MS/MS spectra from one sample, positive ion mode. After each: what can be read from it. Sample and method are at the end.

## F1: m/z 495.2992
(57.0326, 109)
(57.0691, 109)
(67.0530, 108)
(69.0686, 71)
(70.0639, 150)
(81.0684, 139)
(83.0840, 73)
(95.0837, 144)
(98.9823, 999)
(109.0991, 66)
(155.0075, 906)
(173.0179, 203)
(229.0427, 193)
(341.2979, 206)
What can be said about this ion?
By mass alone: 57.0691 C4H9+. Observed at 8.9 min.

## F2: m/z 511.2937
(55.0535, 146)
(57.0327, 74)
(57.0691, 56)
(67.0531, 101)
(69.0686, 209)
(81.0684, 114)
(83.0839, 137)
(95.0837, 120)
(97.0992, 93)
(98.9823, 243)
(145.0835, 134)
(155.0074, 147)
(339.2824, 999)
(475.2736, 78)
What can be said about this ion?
By mass alone: 57.0691 C4H9+, 57.0327 C3H5O+, 55.0535 C4H7+. Observed at 8.9 min.

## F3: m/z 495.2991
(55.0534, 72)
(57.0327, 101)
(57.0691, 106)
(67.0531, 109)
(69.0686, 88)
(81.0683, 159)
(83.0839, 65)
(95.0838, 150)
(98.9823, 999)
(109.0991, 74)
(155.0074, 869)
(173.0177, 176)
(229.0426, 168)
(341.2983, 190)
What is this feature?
By mass alone: 57.0691 C4H9+, 57.0327 C3H5O+, 55.0534 C4H7+. Observed at 8.8 min.

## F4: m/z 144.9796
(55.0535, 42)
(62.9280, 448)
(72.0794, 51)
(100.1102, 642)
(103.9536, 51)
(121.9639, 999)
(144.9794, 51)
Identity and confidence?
Reads as inorganic or metal-containing ion. Observed at 8.8 min.

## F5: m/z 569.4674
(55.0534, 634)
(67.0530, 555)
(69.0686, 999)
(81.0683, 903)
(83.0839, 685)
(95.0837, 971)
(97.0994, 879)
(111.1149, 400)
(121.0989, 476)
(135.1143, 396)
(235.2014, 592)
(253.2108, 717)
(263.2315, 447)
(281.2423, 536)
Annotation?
By mass alone: 55.0534 C4H7+. Observed at 8.9 min.

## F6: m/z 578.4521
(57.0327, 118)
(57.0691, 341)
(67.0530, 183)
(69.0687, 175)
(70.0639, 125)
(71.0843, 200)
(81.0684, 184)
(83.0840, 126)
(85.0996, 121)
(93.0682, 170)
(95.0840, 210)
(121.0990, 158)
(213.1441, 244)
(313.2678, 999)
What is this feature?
By mass alone: 57.0691 C4H9+, 57.0327 C3H5O+. Observed at 8.9 min.

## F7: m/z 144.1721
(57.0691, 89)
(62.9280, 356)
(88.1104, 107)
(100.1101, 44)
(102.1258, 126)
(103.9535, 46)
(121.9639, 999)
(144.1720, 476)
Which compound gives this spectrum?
Mass differences fit C3H6 to 102.1258, C4H8 to 88.1104. By mass alone: 57.0691 C4H9+. Observed at 8.9 min.

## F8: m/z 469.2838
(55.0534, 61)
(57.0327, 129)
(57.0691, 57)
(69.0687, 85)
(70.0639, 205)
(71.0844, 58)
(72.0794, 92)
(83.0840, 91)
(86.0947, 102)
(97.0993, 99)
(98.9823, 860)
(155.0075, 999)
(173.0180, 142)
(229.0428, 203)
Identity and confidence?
By mass alone: 57.0691 C4H9+, 57.0327 C3H5O+, 55.0534 C4H7+. Observed at 8.9 min.

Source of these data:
Source: Mus musculus
Acquired on: Q Exactive
Run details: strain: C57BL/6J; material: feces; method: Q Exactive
Project: Hyperglycemic Gut Antibiotic Resilience
Tags: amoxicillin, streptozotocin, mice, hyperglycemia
